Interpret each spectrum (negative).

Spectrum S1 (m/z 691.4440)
ion 59.0138: 100 "C2H3O2-"
ion 61.9883: 45
ion 78.9591: 4
ion 152.9957: 2
ion 277.2169: 15
ion 279.2331: 13 "C18H31O2-"
ion 293.2487: 11 "C19H33O2-"
ion 321.2440: 3
Call: Ion formula probably C39H63O10-. CE 27.5.

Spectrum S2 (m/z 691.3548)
ion 59.0139: 19 "C2H3O2-"
ion 61.9884: 13
ion 71.0139: 14 "C3H3O2-"
ion 73.0296: 2
ion 85.0296: 2
ion 87.0087: 3
ion 89.0245: 12 "C3H5O3-"
ion 97.0296: 2
ion 101.0245: 10 "C4H5O3-"
ion 113.0246: 6 "C5H5O3-"
ion 119.0351: 4
ion 125.0244: 4
ion 179.0562: 3
ion 195.1391: 8 "C12H19O2-"
ion 223.1341: 5 "C13H19O3-"
ion 235.0826: 3
ion 275.2014: 4
ion 293.2125: 100 "C18H29O3-"
ion 294.2157: 11
ion 397.1353: 21 "C15H25O12-"
ion 415.1459: 25 "C15H27O13-"
Call: Ion formula probably C33H55O15-. CE 27.5.

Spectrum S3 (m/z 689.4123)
ion 59.0138: 100 "C2H3O2-"
ion 61.9883: 52
ion 71.0139: 18 "C3H3O2-"
ion 73.0294: 3
ion 83.0139: 3
ion 83.0503: 15 "C5H7O-"
ion 85.0295: 8 "C4H5O2-"
ion 89.0244: 3
ion 99.0087: 2
ion 99.0450: 3
ion 101.0245: 9 "C4H5O3-"
ion 111.0452: 11 "C6H7O2-"
ion 113.0244: 5 "C5H5O3-"
ion 127.0401: 19 "C6H7O3-"
ion 127.0764: 3
ion 129.0557: 15 "C6H9O3-"
ion 141.0925: 6 "C8H13O2-"
ion 161.0456: 2
ion 499.3284: 3
ion 585.4006: 31 "C32H57O9-"
ion 586.4081: 6
ion 611.3801: 56 "C33H55O10- (loss of C2H6O3)"
ion 612.3837: 11
ion 627.4147: 4 "C34H59O10- (loss of CH2O3)"
ion 629.3886: 4
ion 671.4008: 24
ion 672.4059: 5
ion 689.4151: 12 "C35H61O13- (precursor)"
Call: Ion formula probably C35H61O13-. CE 27.5.

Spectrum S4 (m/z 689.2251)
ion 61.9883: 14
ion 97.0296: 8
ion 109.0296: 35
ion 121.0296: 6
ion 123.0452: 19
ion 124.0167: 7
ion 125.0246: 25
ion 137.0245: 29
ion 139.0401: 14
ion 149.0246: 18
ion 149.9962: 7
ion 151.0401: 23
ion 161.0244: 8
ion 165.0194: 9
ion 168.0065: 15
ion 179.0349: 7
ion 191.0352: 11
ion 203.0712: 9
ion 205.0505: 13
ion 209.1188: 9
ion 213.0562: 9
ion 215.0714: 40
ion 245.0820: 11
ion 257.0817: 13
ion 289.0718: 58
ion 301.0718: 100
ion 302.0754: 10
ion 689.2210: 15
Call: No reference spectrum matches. No formula scored well. Low-mass fragments fit 165.0194 C8H5O4-, 151.0401 C8H7O3-, 139.0401 C7H7O3-, 137.0245 C7H5O3-, 125.0246 C6H5O3-, 123.0452 C7H7O2-, 109.0296 C6H5O2-, 97.0296 C5H5O2-. Often a marker: 137.0245 (hydroxybenzoate); isomers are possible. CE 27.5.

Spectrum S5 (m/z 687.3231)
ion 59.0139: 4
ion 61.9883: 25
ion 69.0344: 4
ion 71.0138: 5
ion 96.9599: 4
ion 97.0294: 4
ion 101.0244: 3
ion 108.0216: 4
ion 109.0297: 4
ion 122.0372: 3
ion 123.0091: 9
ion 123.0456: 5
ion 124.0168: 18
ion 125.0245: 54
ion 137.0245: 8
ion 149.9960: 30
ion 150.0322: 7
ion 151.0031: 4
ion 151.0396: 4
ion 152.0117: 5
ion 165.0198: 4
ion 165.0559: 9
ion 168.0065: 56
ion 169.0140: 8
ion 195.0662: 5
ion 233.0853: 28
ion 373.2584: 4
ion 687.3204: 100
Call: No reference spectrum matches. No formula scored well. Low-mass fragments fit 137.0245 C7H5O3-, 125.0245 C6H5O3-, 123.0456 C7H7O2-, 109.0297 C6H5O2-, 97.0294 C5H5O2-, 71.0138 C3H3O2-, 69.0344 C4H5O-, 59.0139 C2H3O2-. CE 27.5.

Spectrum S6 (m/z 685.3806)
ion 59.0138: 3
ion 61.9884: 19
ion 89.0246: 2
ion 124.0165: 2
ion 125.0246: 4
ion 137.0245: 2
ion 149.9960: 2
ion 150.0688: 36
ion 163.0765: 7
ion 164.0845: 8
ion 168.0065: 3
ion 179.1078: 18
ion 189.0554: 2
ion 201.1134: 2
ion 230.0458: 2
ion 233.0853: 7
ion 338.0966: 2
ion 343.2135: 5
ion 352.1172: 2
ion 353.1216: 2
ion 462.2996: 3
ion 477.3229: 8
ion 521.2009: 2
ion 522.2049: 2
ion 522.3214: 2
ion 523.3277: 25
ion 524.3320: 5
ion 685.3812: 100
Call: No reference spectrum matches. No formula scored well. Precursor loses C6H10O5 to 523.3277. Low-mass fragments fit 125.0246 C6H5O3-, 89.0246 C3H5O3-, 59.0138 C2H3O2-. CE 27.5.

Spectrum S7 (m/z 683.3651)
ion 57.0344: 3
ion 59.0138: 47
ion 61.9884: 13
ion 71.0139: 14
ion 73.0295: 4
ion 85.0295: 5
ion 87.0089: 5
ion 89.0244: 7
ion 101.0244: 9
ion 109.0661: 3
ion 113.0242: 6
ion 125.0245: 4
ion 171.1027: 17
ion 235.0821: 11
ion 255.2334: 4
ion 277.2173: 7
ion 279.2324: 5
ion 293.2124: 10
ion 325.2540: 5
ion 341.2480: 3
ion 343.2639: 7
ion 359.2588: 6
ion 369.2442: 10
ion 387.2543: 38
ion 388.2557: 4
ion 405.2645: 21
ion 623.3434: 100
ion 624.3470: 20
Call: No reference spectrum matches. No formula scored well. Low-mass fragments fit 171.1027 C9H15O3-, 113.0242 C5H5O3-, 101.0244 C4H5O3-, 89.0244 C3H5O3-, 71.0139 C3H3O2-, 59.0138 C2H3O2-. CE 27.5.

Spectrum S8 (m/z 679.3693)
ion 58.0059: 2
ion 59.0138: 47 "C2H3O2-"
ion 61.9883: 11
ion 71.0138: 33 "C3H3O2-"
ion 72.9929: 2
ion 83.0136: 2
ion 85.0295: 7 "C4H5O2-"
ion 87.0088: 2
ion 89.0245: 45 "C3H5O3-"
ion 95.0137: 3
ion 101.0244: 20 "C4H5O3-"
ion 113.0245: 16 "C5H5O3-"
ion 119.0351: 17 "C4H7O4-"
ion 125.0243: 2
ion 131.0353: 2
ion 143.0353: 3
ion 146.0371: 4
ion 161.0451: 4
ion 161.0598: 2
ion 164.0484: 6
ion 179.0556: 8 "C6H11O6-"
ion 179.0712: 17 "C10H11O3-"
ion 277.2172: 100 "C18H29O2-"
ion 278.2209: 11
ion 291.2325: 3
ion 341.1246: 9 "C16H21O8-"
ion 359.0772: 4 "C18H15O8-"
ion 359.1357: 3
Call: Ion formula probably C36H55O12-. CE 27.5.

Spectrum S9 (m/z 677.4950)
ion 61.9882: 2
ion 81.0346: 7 "C5H5O-"
ion 83.0503: 19 "C5H7O-"
ion 125.0244: 1 "C6H5O3-"
ion 125.0721: 1 "C6H9N2O-"
ion 137.0247: 1 "C7H5O3-"
ion 138.0324: 1
ion 143.0823: 1 "C6H11N2O2-"
ion 165.0193: 2 "C8H5O4-"
ion 195.0301: 1 "C9H7O5-"
ion 207.1504: 1 "C12H19N2O-"
ion 210.0536: 1
ion 224.1771: 3 "C12H22N3O-"
ion 225.0770: 2 "C11H13O5-"
ion 225.1609: 13 "C12H21N2O2-"
ion 226.1642: 1
ion 242.1873: 1 "C12H24N3O2-"
ion 289.0723: 1 "C15H13O6-"
ion 309.2184: 1 "C17H29N2O3-"
ion 333.2313: 1 "C18H29N4O2-"
ion 341.2917: 1
ion 367.2723: 1 "C19H35N4O3-"
ion 433.3185: 1 "C24H41N4O3-"
ion 450.3456: 2 "C24H44N5O3-"
ion 451.3293: 6 "C24H43N4O4-"
ion 550.4343: 1 "C30H56N5O4-"
ion 659.4863: 1 "C36H63N6O5- (loss of H2O)"
ion 677.4970: 100 "C36H65N6O6- (precursor)"
Call: Ion formula probably C36H65N6O6-. CE 27.5.

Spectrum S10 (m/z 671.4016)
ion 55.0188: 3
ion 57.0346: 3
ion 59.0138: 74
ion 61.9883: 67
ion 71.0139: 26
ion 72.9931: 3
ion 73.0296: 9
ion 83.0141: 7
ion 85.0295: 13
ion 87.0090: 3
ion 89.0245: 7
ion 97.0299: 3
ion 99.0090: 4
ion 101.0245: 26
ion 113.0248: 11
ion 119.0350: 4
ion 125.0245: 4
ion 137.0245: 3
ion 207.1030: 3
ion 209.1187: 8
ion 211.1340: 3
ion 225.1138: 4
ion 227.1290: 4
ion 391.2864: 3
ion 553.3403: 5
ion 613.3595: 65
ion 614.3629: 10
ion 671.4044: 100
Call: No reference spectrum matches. No formula scored well. Low-mass fragments fit 125.0245 C6H5O3-, 119.0350 C4H7O4-, 113.0248 C5H5O3-, 101.0245 C4H5O3-, 89.0245 C3H5O3-, 85.0295 C4H5O2-, 83.0141 C4H3O2-, 73.0296 C3H5O2-, 71.0139 C3H3O2-, 59.0138 C2H3O2-. CE 27.5.

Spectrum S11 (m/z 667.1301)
ion 59.0138: 2
ion 60.9931: 17 "CHO3-"
ion 61.9883: 23
ion 88.9881: 100 "C2HO4-"
ion 151.0766: 3
ion 285.0409: 8 "C15H9O6-"
ion 577.1348: 4
ion 629.3913: 11
ion 630.3953: 7
ion 631.3987: 3
Call: Ion formula probably C32H27O16-. CE 27.5.

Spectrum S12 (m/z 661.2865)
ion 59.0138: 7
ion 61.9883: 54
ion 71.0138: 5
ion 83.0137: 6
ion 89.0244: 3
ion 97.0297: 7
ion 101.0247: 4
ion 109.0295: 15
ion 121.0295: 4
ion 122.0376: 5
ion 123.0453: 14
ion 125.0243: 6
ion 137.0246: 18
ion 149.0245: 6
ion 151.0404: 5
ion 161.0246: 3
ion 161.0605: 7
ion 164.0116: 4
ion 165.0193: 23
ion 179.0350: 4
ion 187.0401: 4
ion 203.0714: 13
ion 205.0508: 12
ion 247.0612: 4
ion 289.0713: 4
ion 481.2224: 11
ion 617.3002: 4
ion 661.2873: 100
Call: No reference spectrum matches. No formula scored well. Low-mass fragments fit 165.0193 C8H5O4-, 149.0245 C8H5O3-, 125.0243 C6H5O3-, 123.0453 C7H7O2-, 121.0295 C7H5O2-, 109.0295 C6H5O2-, 101.0247 C4H5O3-, 97.0297 C5H5O2-, 89.0244 C3H5O3-, 83.0137 C4H3O2-, 71.0138 C3H3O2-, 59.0138 C2H3O2-. CE 27.5.

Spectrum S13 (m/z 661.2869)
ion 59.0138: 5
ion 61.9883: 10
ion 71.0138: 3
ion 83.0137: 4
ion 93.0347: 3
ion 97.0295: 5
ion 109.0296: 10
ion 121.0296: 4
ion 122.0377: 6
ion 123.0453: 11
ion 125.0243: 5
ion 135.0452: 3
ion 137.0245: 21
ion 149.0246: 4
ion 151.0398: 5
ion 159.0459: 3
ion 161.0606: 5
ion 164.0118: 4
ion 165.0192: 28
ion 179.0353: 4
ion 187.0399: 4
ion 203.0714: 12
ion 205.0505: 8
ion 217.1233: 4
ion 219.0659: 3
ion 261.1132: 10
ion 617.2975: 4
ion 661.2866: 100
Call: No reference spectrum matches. No formula scored well. Precursor loses CO2 to 617.2975. Low-mass fragments fit 137.0245 C7H5O3-, 125.0243 C6H5O3-, 123.0453 C7H7O2-, 109.0296 C6H5O2-, 97.0295 C5H5O2-, 93.0347 C6H5O-, 83.0137 C4H3O2-, 71.0138 C3H3O2-, 59.0138 C2H3O2-. Often a marker: 137.0245 (hydroxybenzoate); isomers are possible. CE 27.5.

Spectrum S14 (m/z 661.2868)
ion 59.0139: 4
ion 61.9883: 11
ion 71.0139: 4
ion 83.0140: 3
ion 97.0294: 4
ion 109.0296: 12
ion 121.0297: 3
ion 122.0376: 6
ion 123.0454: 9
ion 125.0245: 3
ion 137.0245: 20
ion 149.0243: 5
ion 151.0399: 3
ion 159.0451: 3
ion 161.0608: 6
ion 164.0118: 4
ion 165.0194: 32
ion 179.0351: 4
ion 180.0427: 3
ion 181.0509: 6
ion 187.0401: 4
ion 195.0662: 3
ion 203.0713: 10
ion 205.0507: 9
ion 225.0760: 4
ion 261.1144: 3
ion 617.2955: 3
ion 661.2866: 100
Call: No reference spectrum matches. No formula scored well. Low-mass fragments fit 165.0194 C8H5O4-, 149.0243 C8H5O3-, 125.0245 C6H5O3-, 123.0454 C7H7O2-, 109.0296 C6H5O2-, 97.0294 C5H5O2-, 83.0140 C4H3O2-, 71.0139 C3H3O2-, 59.0139 C2H3O2-. CE 27.5.

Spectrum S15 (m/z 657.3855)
ion 59.0138: 5 "C2H3O2-"
ion 61.9883: 23
ion 71.0138: 4 "C3H3O2-"
ion 89.0246: 4 "C3H5O3-"
ion 125.0246: 4 "C6H5O3-"
ion 135.0448: 3 "C8H7O2-"
ion 136.0530: 36 "C8H8O2-•"
ion 137.0241: 3 "C7H5O3-"
ion 149.0608: 9 "C9H9O2-"
ion 150.0688: 9 "C9H10O2-•"
ion 162.0684: 3
ion 164.0843: 5 "C10H12O2-•"
ion 165.0921: 15 "C10H13O2-"
ion 205.1227: 5
ion 209.1182: 22 "C12H17O3-"
ion 211.1339: 31 "C12H19O3-"
ion 227.1279: 4
ion 249.1140: 6 "C14H17O4-"
ion 299.1133: 5
ion 329.2329: 7
ion 375.2751: 23 "C20H39O6-"
ion 376.2770: 4
ion 434.3005: 4
ion 449.3270: 15
ion 477.3223: 3 "C28H45O6-"
ion 495.3320: 28
ion 496.3346: 4
ion 657.3854: 100 "C34H57O12- (precursor)"
Call: Ion formula probably C34H57O12-. CE 27.5.

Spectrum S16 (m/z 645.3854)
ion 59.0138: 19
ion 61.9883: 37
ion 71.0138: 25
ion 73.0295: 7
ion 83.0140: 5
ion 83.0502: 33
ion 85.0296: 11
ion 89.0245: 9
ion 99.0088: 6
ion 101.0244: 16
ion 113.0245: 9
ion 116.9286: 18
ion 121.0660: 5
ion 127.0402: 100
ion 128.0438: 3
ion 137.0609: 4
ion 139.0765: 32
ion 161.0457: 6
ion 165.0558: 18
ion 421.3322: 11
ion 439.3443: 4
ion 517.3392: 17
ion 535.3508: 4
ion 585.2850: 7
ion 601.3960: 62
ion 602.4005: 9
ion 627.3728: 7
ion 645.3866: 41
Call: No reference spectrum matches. No formula scored well. Precursor loses CO2 to 601.3960. Low-mass fragments fit 161.0457 C6H9O5-, 127.0402 C6H7O3-, 113.0245 C5H5O3-, 101.0244 C4H5O3-, 99.0088 C4H3O3-, 89.0245 C3H5O3-, 85.0296 C4H5O2-, 83.0502 C5H7O-, 73.0295 C3H5O2-, 71.0138 C3H3O2-, 59.0138 C2H3O2-. CE 27.5.

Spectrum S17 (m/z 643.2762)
ion 59.0138: 14 "C2H3O2-"
ion 61.9883: 39
ion 71.0139: 9 "C3H3O2-"
ion 83.0139: 4 "C4H3O2-"
ion 87.0451: 4 "C4H7O2-"
ion 88.9881: 4 "C2HO4-"
ion 89.0246: 6 "C3H5O3-"
ion 96.9600: 3
ion 97.0297: 4 "C5H5O2-"
ion 101.0245: 7 "C4H5O3-"
ion 109.0296: 9 "C6H5O2-"
ion 113.0244: 4 "C5H5O3-"
ion 121.0296: 6 "C7H5O2-"
ion 122.0375: 7 "C7H6O2-•"
ion 123.0453: 8 "C7H7O2-"
ion 125.0245: 5 "C6H5O3-"
ion 137.0245: 26 "C7H5O3-"
ion 149.0242: 3 "C8H5O3-"
ion 151.0401: 4 "C8H7O3-"
ion 161.0606: 5 "C10H9O2-"
ion 164.0113: 4
ion 165.0194: 35 "C8H5O4-"
ion 179.0350: 5 "C9H7O4-"
ion 203.0712: 6 "C12H11O3-"
ion 205.0505: 8 "C11H9O4-"
ion 215.1290: 13 "C11H19O4-"
ion 481.2227: 4
ion 643.2756: 100 "C34H43O12- (precursor)"
Call: Ion formula probably C34H43O12-. CE 27.5.

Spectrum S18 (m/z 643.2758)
ion 59.0138: 9 "C2H3O2-"
ion 71.0139: 5 "C3H3O2-"
ion 83.0140: 4 "C4H3O2-"
ion 89.0245: 4 "C3H5O3-"
ion 97.0296: 4 "C5H5O2-"
ion 101.0244: 3 "C4H5O3-"
ion 109.0296: 8 "C6H5O2-"
ion 121.0297: 4 "C7H5O2-"
ion 122.0375: 9 "C7H6O2-•"
ion 123.0453: 5 "C7H7O2-"
ion 124.0167: 2
ion 137.0244: 24 "C7H5O3-"
ion 139.0399: 2 "C7H7O3-"
ion 149.0244: 3 "C8H5O3-"
ion 151.0403: 3 "C8H7O3-"
ion 159.0455: 2 "C10H7O2-"
ion 161.0607: 4 "C10H9O2-"
ion 164.0116: 5
ion 165.0193: 34 "C8H5O4-"
ion 177.0558: 2 "C10H9O3-"
ion 179.0349: 5 "C9H7O4-"
ion 203.0715: 6 "C12H11O3-"
ion 205.0505: 9 "C11H9O4-"
ion 288.0641: 2
ion 419.2232: 3 "C27H31O4-"
ion 491.2286: 2 "C26H35O9-"
ion 599.2832: 2
ion 643.2759: 100 "C34H43O12- (precursor)"
Call: Ion C34H43O12-, likely [M-H]- of C34H44O12; structure open. CE 27.5.

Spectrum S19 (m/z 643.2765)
ion 59.0139: 10 "C2H3O2-"
ion 61.9883: 4
ion 71.0139: 5 "C3H3O2-"
ion 83.0139: 3 "C4H3O2-"
ion 85.0298: 2 "C4H5O2-"
ion 89.0246: 4 "C3H5O3-"
ion 97.0297: 4 "C5H5O2-"
ion 101.0245: 3 "C4H5O3-"
ion 109.0297: 9 "C6H5O2-"
ion 121.0296: 4 "C7H5O2-"
ion 122.0376: 9 "C7H6O2-•"
ion 123.0455: 6 "C7H7O2-"
ion 124.0166: 2
ion 125.0245: 2 "C6H5O3-"
ion 137.0246: 25 "C7H5O3-"
ion 139.0404: 2 "C7H7O3-"
ion 149.0246: 3 "C8H5O3-"
ion 151.0401: 3 "C8H7O3-"
ion 161.0608: 4 "C10H9O2-"
ion 164.0119: 5
ion 165.0195: 33 "C8H5O4-"
ion 177.0560: 2 "C10H9O3-"
ion 179.0352: 3 "C9H7O4-"
ion 203.0716: 8 "C12H11O3-"
ion 205.0507: 9 "C11H9O4-"
ion 419.2223: 4
ion 491.2297: 4 "C26H35O9-"
ion 643.2765: 100 "C34H43O12- (precursor)"
Call: Ion formula probably C34H43O12-. CE 27.5.

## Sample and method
Study organism: Laurus nobilis
MS platform: Q Exactive
Data set: Reference metabolome of Laurus nobilis, several tissues, redundant spectra removed
